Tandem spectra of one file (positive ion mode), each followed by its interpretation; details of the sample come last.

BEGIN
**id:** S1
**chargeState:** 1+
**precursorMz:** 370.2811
(55.055 118) <C4H7+>
(56.050 54) <C3H6N+>
(58.996 59) <C2H3S+>
(67.055 171) <C5H7+>
(69.071 123) <C5H9+>
(76.022 74) <C2H6NS+>
(79.055 41) <C6H7+>
(81.071 169) <C6H9+>
(83.086 70) <C6H11+>
(86.991 48) <C3H3OS+>
(87.027 82) <C4H7S+>
(93.071 62) <C7H9+>
(95.086 168) <C7H11+>
(97.102 43) <C7H13+>
(107.087 42) <C8H11+>
(109.102 94) <C8H13+>
(266.286 97) <C18H36N+>
(370.281 999) <C21H40NO2S+ (precursor)>
END
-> Ion formula probably C21H40NO2S+. Estimated probability 0.66. Eluted at 522 s.
Possible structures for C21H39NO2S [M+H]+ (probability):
CCCCCCCCC=CCCCCCCCC1NC(C(=O)O)CS1 (in silico): 16%
none of these: 84%

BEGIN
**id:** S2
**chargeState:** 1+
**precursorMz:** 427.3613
(55.055 114) <C4H7+>
(57.071 55) <C4H9+>
(67.055 42) <C5H7+>
(69.071 338) <C5H9+>
(81.071 75) <C6H9+>
(83.086 134) <C6H11+>
(95.086 66) <C7H11+>
(97.102 57) <C7H13+>
(109.102 52) <C8H13+>
(137.098 76) <C9H13O+>
(149.097 86) <C10H13O+>
(163.113 72) <C11H15O+>
(165.093 999) <C10H13O2+>
(177.093 57) <C11H13O2+>
(191.108 56) <C12H15O2+>
(203.109 48) <C13H15O2+>
(205.124 99) <C13H17O2+>
(427.361 146) <C29H47O2+ (precursor)>
END
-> Ion C29H47O2+, likely [M+H]+ of C29H46O2; structure open. Class: Prenol lipids. Estimated probability 0.85. Eluted at 527 s.
Possible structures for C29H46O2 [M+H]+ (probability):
CC(C)=CCCC(C)=CCCC(C)CCCC1(C)CCc2c(C)c(O)c(C)c(C)c2O1: 49%
none of these: 51%

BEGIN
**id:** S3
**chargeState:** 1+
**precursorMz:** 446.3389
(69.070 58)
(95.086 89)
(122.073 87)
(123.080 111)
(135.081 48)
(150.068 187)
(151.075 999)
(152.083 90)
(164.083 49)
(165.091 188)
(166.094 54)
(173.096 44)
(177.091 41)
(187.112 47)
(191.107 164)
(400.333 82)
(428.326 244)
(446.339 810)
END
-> Ion formula probably C28H45O4+. The selected precursor is its M+1 isotope peak. Estimated probability 0.75. Eluted at 534 s.

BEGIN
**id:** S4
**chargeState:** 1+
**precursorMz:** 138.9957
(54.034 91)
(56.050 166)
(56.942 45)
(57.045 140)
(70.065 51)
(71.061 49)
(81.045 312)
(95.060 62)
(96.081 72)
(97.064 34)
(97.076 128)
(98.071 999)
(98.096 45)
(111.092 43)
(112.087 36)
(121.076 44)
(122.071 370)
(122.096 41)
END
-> Probably not a sample metabolite as such: iron adduct ion, FeC4H7N2+. A better scan would help confirm this. Estimated probability 0.89. Eluted at 555 s.

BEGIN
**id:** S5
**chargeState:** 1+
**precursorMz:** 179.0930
(56.013 65) <C2H2NO+>
(68.050 152) <C4H6N+>
(69.045 68) <C3H5N2+>
(83.060 42) <C4H7N2+ (loss of C4H4N2O)>
(95.060 416) <C5H7N2+ (loss of C3H4N2O)>
(96.056 44) <C4H6N3+ (loss of C4H5NO)>
(97.040 74) <C4H5N2O+ (loss of C4H6N2)>
(97.076 34)
(110.072 95) <C5H8N3+ (loss of C3H3NO)>
(111.092 30)
(120.056 107) <C6H6N3+ (loss of C2H5NO)>
(136.087 51) <C7H10N3+ (loss of HNCO)>
(137.082 999) <C6H9N4+ (loss of C2H2O)>
(138.066 30)
(138.103 63)
(161.082 35)
(162.102 29)
(179.093 213) <C8H11N4O+ (precursor)>
END
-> Ion formula C8H11N4O+; adduct and structure open. A better scan would help confirm this. Estimated probability 0.94. Eluted at 541 s.

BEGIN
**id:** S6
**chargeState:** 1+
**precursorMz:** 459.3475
(55.055 121) <C4H7+>
(69.070 184) <C5H9+>
(81.070 172) <C6H9+>
(83.086 75) <C6H11+>
(95.086 117) <C7H11+>
(107.086 76) <C8H11+>
(109.101 100) <C8H13+>
(121.101 72) <C9H13+>
(137.096 112) <C9H13O+>
(149.096 135)
(163.112 85) <C11H15O+>
(165.091 999) <C10H13O2+>
(177.091 117)
(191.107 76) <C12H15O2+>
(205.123 156) <C13H17O2+>
(413.342 71) <C28H45O2+ (loss of CH2O2)>
(441.337 202) <C29H45O3+ (loss of H2O)>
(459.347 86) <C29H47O4+ (precursor)>
END
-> Ion formula C29H47O4+; adduct and structure open. Class: Prenol lipids. A better scan would help confirm this. Estimated probability 0.95. Eluted at 547 s.
Possible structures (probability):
Cc1c(C)c2c(c(C=O)c1O)CCC(C)(C(=O)CCC(C)CCCC(C)CCCC(C)C)O2 as [M+H]+: 13%
Cc1c(C)c2c(c(C)c1O)C=CC(C)(CCCC(C)CCCC(C)CCCC(C)C(=O)O)O2 as [M+H]+ (in silico): 8%
CC1=C(C)C(=O)C(CCC(C)(O)CCCC(C)CCCC(C)CCCC(C)C(=O)O)=C(C)C1=O as [M+H-H2O]+: 4%
none of these: 75%

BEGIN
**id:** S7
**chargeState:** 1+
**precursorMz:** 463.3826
(55.055 119) <C4H7+>
(57.071 67) <C4H9+>
(69.071 345) <C5H9+>
(71.086 45) <C5H11+>
(81.071 96) <C6H9+>
(83.086 126) <C6H11+>
(95.087 72) <C7H11+>
(97.102 58) <C7H13+>
(109.102 75) <C8H13+>
(137.097 74) <C9H13O+>
(149.098 97) <C10H13O+>
(163.113 71) <C11H15O+>
(165.093 999) <C10H13O2+>
(177.093 74) <C11H13O2+>
(191.108 53) <C12H15O2+>
(203.109 51) <C13H15O2+>
(205.124 97) <C13H17O2+>
(427.361 407) <C29H47O2+ (loss of 2 H2O)>
END
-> [M+H]+ of C29H50O4; a weak lead is Cc1c(C)c2c(c(C)c1O)CCC(C)(CCCC(C)CCCC(C)(O)CCCC(C)(C)O)O2 or something close to it. Estimated probability 0.51. Eluted at 527 s.
Possible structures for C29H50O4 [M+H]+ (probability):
Cc1c(C)c2c(c(C)c1O)CCC(C)(CCCC(C)CCCC(C)(O)CCCC(C)(C)O)O2: 15%
Cc1c(C)c2c(c(C)c1O)CCC(C)(CCCC(C)CC(O)CC(C)CCCC(C)(C)O)O2: 5%
none of these: 80%

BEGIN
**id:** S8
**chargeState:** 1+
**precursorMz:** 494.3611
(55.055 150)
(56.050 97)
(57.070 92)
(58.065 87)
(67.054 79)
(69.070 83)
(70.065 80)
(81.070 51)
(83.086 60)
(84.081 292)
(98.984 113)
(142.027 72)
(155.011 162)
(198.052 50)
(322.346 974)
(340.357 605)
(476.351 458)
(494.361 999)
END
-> Ion formula C25H53NO6P+; adduct and structure open. Eluted at 539 s.

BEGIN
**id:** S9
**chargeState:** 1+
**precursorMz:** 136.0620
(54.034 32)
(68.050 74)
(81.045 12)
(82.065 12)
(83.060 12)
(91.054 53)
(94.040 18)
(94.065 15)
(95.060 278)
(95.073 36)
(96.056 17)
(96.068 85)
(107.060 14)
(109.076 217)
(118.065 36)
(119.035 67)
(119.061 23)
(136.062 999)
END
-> Ion formula C5H6N5+; adduct and structure open. Eluted at 539 s.

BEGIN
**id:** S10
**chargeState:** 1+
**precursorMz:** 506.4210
(59.061 78)
(60.056 48)
(69.070 80) <C5H9+>
(75.914 49)
(81.070 131) <C6H9+>
(93.070 68) <C7H9+>
(95.085 114) <C7H11+>
(109.101 101) <C8H13+>
(121.101 73) <C9H13+>
(137.096 62) <C9H13O+>
(149.096 81) <C10H13O+>
(151.075 61)
(165.091 999) <C10H13O2+>
(177.092 51) <C11H13O2+>
(191.107 81) <C12H15O2+>
(205.122 247)
(291.267 68)
(443.354 763) <C29H47O3+ (loss of C2H9NO)>
END
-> Ion formula probably C31H56NO4+. Estimated probability 0.62. Eluted at 535 s.
Possible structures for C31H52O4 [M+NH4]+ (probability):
CCOC(=O)C(C)CCCC(C)CCCC(C)CCCC1(C)CCc2c(C)c(O)c(C)c(C)c2O1 (in silico): 16%
none of these: 84%

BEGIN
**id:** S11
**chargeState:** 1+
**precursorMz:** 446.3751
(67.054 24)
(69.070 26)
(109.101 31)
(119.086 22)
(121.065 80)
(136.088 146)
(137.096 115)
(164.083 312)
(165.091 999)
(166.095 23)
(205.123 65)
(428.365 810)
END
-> Ion C29H49O3+, likely [M+H]+ of C29H48O3; structure open. The selected precursor is its M+1 isotope peak. Estimated probability 0.77. Eluted at 556 s.

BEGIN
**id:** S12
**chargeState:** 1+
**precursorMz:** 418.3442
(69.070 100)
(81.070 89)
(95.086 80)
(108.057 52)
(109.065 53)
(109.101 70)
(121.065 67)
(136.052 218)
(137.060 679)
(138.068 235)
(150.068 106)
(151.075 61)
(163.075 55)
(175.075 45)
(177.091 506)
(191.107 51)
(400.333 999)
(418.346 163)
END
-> Ion formula C27H45O3+; adduct and structure open. The selected precursor is its M+1 isotope peak. Estimated probability 0.92. Eluted at 535 s.

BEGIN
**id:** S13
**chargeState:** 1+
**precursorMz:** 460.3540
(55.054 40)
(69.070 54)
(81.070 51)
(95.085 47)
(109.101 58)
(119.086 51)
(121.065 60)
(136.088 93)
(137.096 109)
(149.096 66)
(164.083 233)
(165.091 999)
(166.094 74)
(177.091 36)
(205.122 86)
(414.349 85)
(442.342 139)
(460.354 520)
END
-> Ion formula probably C29H47O4+. The selected precursor is its M+1 isotope peak. Estimated probability 0.65. Eluted at 542 s.

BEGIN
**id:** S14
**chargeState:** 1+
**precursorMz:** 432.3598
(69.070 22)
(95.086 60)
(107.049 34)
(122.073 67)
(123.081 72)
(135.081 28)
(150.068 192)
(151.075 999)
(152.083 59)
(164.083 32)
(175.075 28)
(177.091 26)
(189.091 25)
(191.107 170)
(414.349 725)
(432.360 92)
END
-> Ion formula C28H47O3+; adduct and structure open. Class: Prenol lipids. The selected precursor is its M+1 isotope peak. Estimated probability 0.95. Eluted at 548 s.

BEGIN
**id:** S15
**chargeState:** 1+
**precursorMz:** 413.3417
(55.055 96) <C4H7+>
(57.070 65) <C4H9+>
(67.054 56) <C5H7+>
(69.070 187) <C5H9+>
(81.070 114) <C6H9+>
(83.086 113) <C6H11+>
(95.086 156) <C7H11+>
(97.101 64) <C7H13+>
(109.101 66) <C8H13+>
(123.081 75) <C8H11O+>
(149.096 390) <C10H13O+>
(151.075 999) <C9H11O2+>
(165.091 221) <C10H13O2+>
(177.091 170) <C11H13O2+>
(189.091 53)
(191.107 314) <C12H15O2+>
(205.122 220) <C13H17O2+>
(413.341 438) <C28H45O2+ (precursor)>
END
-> [M+H]+ of C28H44O2; a weak lead is CC(C)=CCCC(C)CCCC(C)=CCCC1(C)CCc2cc(O)c(C)c(C)c2O1 or something close to it. Estimated probability 0.52. Eluted at 544 s.
Possible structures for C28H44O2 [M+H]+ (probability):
CC(C)=CCCC(C)CCCC(C)=CCCC1(C)CCc2cc(O)c(C)c(C)c2O1: 37%
CC(=CCCC1(C)CCc2c(C)c(O)cc(C)c2O1)CCC=C(C)CCCC(C)C: 20%
C=CC(C(C)CCC=C(C)CCCC(C)C)C1(C)CCc2c(C)c(O)cc(C)c2O1: 3%
none of these: 40%

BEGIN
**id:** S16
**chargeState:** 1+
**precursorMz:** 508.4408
(55.055 91) <C4H7+>
(57.071 49) <C4H9+>
(69.071 245) <C5H9+>
(71.086 40)
(81.070 70) <C6H9+>
(83.086 93) <C6H11+>
(95.087 65) <C7H11+>
(97.102 69) <C7H13+>
(109.102 61) <C8H13+>
(137.098 41) <C9H13O+>
(149.098 104) <C10H13O+>
(163.113 65) <C11H15O+>
(165.093 985) <C10H13O2+>
(177.092 69) <C11H13O2+>
(191.108 43) <C12H15O2+>
(203.108 51) <C13H15O2+>
(205.124 140) <C13H17O2+>
(427.361 999) <C29H47O2+ (loss of C2H11NO2)>
END
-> Ion C31H58NO4+, likely [M+NH4]+ of C31H54O4; structure open. Estimated probability 0.87. Eluted at 524 s.

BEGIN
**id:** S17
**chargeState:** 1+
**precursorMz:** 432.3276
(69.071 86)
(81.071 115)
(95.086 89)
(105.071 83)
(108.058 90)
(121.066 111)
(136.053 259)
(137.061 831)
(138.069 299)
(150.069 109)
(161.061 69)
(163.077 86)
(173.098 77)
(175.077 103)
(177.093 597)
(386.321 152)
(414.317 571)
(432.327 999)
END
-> Losses from the precursor: H2O to 414.317, CH2O2 to 386.321. Fragments with one fitting formula: 105.071 C8H9+, 95.086 C7H11+, 81.071 C6H9+, 69.071 C5H9+. Ranked ion formulas (unconfirmed): C23H47NO4P+ (score 0.34, explains 100%); C25H42N3O3+ (score 0.24, explains 100%). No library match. Eluted at 521 s.

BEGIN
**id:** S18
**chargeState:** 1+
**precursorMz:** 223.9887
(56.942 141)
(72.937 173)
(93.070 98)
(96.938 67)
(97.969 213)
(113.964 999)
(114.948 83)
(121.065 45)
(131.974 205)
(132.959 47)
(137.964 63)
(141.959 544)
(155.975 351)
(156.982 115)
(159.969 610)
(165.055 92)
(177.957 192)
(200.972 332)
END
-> Likely inorganic or metal-containing ion. Estimated probability 0.80. Eluted at 540 s.

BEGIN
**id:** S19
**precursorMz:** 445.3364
(55.055 138) <C4H7+>
(57.071 76) <C4H9+>
(69.071 287) <C5H9+>
(81.071 99) <C6H9+>
(83.086 137) <C6H11+>
(95.086 87) <C7H11+>
(97.102 68) <C7H13+>
(109.102 73) <C8H13+>
(137.097 85) <C9H13O+>
(149.098 116) <C10H13O+>
(151.077 153) <C9H11O2+>
(163.113 85) <C11H15O+>
(165.093 999) <C10H13O2+>
(177.093 118) <C11H13O2+>
(191.108 127) <C12H15O2+>
(203.109 69) <C13H15O2+>
(205.124 167) <C13H17O2+>
(427.363 193)
END
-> Ion formula C28H45O4+; adduct and structure open. A better scan would help confirm this. Estimated probability 0.93. Eluted at 529 s.

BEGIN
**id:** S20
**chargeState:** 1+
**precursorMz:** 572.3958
(55.055 94) <C4H7+>
(67.054 116) <C5H7+>
(69.070 92) <C5H9+>
(79.054 92) <C6H7+>
(81.070 347) <C6H9+>
(93.070 167) <C7H9+>
(95.086 309) <C7H11+>
(105.070 101) <C8H9+>
(107.086 184) <C8H11+>
(109.101 146) <C8H13+>
(119.085 83) <C9H11+>
(121.101 106) <C9H13+>
(123.117 118) <C9H15+>
(133.101 93) <C10H13+>
(151.076 103) <C9H11O2+>
(154.062 130)
(182.058 87)
(197.081 999) <C10H13O4+>
END
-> Ion C34H54NO6+, likely [M+NH4]+ of C34H50O6; structure open. Estimated probability 0.83. Eluted at 545 s.

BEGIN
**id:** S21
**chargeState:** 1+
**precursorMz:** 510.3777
(57.071 79) <C4H9+>
(67.055 79) <C5H7+>
(69.071 114) <C5H9+>
(81.071 146) <C6H9+>
(83.086 67) <C6H11+>
(93.071 84) <C7H9+>
(95.086 150) <C7H11+>
(105.071 84) <C8H9+>
(109.102 126) <C8H13+>
(119.087 72) <C9H11+>
(135.118 87) <C10H15+>
(142.028 999) <C2H9NO4P+>
(147.118 144) <C11H15+>
(161.134 119) <C12H17+>
(165.093 151)
(166.096 64)
(369.354 396) <C27H45+>
(428.364 98)
END
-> [M+H]+ of C29H52NO4P; probably CC(C)CCCC(C)C1CCC2C3CC=C4CC(OP(=O)(O)OCCN)CCC4(C)C3CCC12C or a near isomer. Class: Steroids and steroid derivatives. Estimated probability 0.80. Eluted at 529 s.
Possible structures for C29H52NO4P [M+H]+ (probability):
CC(C)CCCC(C)C1CCC2C3CC=C4CC(OP(=O)(O)OCCN)CCC4(C)C3CCC12C: 37%
none of these: 63%

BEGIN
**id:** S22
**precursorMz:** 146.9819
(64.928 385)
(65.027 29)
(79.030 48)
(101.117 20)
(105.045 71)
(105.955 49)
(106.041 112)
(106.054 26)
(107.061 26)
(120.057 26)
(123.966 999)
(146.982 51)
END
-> Probably not a sample metabolite as such: magnesium adduct ion, MgC2H4N2O2Cl+. Estimated probability 0.69. Eluted at 529 s.

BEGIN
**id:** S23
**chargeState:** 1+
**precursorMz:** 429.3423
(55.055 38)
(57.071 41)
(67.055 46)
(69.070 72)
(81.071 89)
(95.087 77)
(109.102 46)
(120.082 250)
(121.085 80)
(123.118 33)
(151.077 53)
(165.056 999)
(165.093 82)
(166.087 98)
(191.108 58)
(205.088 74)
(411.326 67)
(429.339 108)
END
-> Fragments with one fitting formula: 120.082 C8H10N+, 95.087 C7H11+, 81.071 C6H9+, 69.070 C5H9+. Possible markers: 120.082 (phenylalanine immonium). No formula scored well. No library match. Eluted at 522 s.

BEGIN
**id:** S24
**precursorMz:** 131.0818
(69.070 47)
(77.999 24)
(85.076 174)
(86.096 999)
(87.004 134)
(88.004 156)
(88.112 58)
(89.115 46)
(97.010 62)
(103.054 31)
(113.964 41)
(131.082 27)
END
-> Ion formula C5H11N2O2+; adduct and structure open. A better scan would help confirm this. Much of the strong signal is not assigned to this ion. Eluted at 541 s.

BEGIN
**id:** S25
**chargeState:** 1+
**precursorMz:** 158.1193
(55.055 24)
(56.050 435) <C3H6N+>
(69.071 196) <C5H9+ (loss of C3H7NO2)>
(70.066 91) <C4H8N+ (loss of C4H8O2)>
(83.086 29)
(86.097 409) <C5H12N+ (loss of C3H4O2)>
(87.056 56)
(102.056 242) <C4H8NO2+ (loss of C4H8)>
(112.113 999) <C7H14N+ (loss of CH2O2)>
(130.124 66) <C7H16NO+ (loss of CO)>
(158.119 146) <C8H16NO2+ (precursor)>
END
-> Ion C8H16NO2+, likely [M+H]+ of C8H15NO2; structure open. Class: Carboxylic acids and derivatives. Estimated probability 0.88. Eluted at 523 s.
Possible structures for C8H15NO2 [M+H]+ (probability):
2-(ethenylamino)-4-methylpentanoic acid, C=CNC(CC(C)C)C(=O)O: 13%
2-methyl-4-(2-methylpropyl)-1,3-oxazolidin-5-one, CC(C)CC1NC(C)OC1=O: 4%
none of these: 83%

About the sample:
Source: Mus musculus
Instrument: Q Exactive
Project: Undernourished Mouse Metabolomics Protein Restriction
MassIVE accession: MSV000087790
